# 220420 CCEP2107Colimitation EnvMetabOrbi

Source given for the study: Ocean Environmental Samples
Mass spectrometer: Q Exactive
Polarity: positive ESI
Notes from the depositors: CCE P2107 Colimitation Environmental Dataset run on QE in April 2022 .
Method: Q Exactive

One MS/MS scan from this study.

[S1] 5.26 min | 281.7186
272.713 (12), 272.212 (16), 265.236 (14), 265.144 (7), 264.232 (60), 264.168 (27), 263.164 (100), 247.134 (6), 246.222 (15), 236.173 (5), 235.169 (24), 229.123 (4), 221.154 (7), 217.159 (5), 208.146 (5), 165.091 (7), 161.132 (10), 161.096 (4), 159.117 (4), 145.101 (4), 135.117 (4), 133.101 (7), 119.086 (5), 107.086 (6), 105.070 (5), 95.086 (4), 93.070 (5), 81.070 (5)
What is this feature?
Small ions: 81.070 C6H9+.
